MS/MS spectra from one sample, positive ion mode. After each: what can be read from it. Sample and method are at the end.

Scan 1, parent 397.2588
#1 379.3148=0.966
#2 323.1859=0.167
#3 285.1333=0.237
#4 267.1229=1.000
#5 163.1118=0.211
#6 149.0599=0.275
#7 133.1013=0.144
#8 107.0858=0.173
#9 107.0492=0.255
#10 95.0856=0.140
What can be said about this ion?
Ion C22H37O6+, likely [M+H]+ of C22H36O6; structure open. Elutes at 9.5 min.
Peak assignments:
m/z 323.1859 C18H27O5+
m/z 285.1333 C14H21O6+
m/z 267.1229 C14H19O5+
m/z 163.1118 C11H15O+
m/z 149.0599 C9H9O2+
m/z 133.1013 C10H13+
m/z 107.0858 C8H11+
m/z 107.0492 C7H7O+
m/z 95.0856 C7H11+
Ranked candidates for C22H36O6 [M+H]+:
CC(C)(C)c1cc(CCC(=O)OCC(CO)(CO)CO)cc(C(C)(C)C)c1O: 44%
not listed: 56%

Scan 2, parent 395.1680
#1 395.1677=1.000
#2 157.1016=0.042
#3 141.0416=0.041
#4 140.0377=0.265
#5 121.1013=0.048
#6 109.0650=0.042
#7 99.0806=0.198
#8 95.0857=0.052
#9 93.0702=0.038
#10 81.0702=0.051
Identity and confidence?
Ion C18H28NaO8+, likely [M+Na]+ of C18H28O8; structure open. Another ion of the same compound would help confirm this. Elutes at 8.9 min.
Peak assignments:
m/z 395.1677 precursor
m/z 157.1016 C12H13+
m/z 121.1013 C9H13+
m/z 109.0650 C7H9O+
m/z 99.0806 C6H11O+
m/z 95.0857 C7H11+
m/z 93.0702 C7H9+
m/z 81.0702 C6H9+

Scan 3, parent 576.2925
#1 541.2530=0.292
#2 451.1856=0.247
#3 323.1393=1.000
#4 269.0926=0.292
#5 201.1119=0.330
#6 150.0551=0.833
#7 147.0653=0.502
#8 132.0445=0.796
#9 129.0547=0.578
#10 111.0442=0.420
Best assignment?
Ion C29H42N3O9+, likely [M+NH4]+ of C29H38N2O9; structure open. Elutes at 9.1 min.
Peak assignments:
m/z 323.1393 C19H19N2O3+
m/z 269.0926 C15H13N2O3+
m/z 201.1119 C10H17O4+
m/z 150.0551 C8H8NO2+
m/z 147.0653 C6H11O4+
m/z 132.0445 C8H6NO+
m/z 129.0547 C6H9O3+
m/z 111.0442 C6H7O2+

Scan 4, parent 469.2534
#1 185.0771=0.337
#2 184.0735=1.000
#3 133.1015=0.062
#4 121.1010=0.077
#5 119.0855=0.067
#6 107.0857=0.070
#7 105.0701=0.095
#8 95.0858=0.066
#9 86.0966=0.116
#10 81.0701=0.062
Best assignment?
Fragments with one fitting formula: 133.1015 C10H13+, 121.1010 C9H13+, 119.0855 C9H11+, 107.0857 C8H11+, 105.0701 C8H9+, 95.0858 C7H11+, 86.0966 C5H12N+, 81.0701 C6H9+. Formula candidates: C23H37N2O8+ (96% of fragment height). Elutes at 9.7 min.

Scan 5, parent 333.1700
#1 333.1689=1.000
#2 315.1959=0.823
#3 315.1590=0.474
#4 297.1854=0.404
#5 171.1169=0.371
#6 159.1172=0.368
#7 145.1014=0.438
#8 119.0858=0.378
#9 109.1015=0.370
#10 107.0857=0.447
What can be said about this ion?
Ion formula C19H25O5+; adduct and structure open. Elutes at 8.4 min.
Peak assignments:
m/z 333.1689 precursor
m/z 315.1590 C19H23O4+
m/z 171.1169 C13H15+
m/z 159.1172 C12H15+
m/z 145.1014 C11H13+
m/z 119.0858 C9H11+
m/z 109.1015 C8H13+
m/z 107.0857 C8H11+

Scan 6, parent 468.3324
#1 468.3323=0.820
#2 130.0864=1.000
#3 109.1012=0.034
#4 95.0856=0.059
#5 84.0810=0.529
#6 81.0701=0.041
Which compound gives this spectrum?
Tentative composition C26H46NO6+. Elutes at 9.6 min.
Peak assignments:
m/z 468.3323 precursor
m/z 130.0864 C6H12NO2+
m/z 95.0856 C7H11+
m/z 84.0810 C5H10N+
m/z 81.0701 C6H9+

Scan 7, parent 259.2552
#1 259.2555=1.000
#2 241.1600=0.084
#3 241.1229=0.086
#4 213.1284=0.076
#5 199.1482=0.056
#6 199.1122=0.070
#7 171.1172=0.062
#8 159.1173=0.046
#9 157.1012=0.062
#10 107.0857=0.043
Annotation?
No confident match or formula. Elutes at 8.4 min.

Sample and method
Source given for the study: environmental samples
Mass spectrometer: Q Exactive
Study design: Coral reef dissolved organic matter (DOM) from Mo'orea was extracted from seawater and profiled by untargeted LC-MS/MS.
Method: Q Exactive LC-MS/MS, PPL extract
Setting: coral reef, Mo'orea
Material: seawater DOM (PPL extract)
Data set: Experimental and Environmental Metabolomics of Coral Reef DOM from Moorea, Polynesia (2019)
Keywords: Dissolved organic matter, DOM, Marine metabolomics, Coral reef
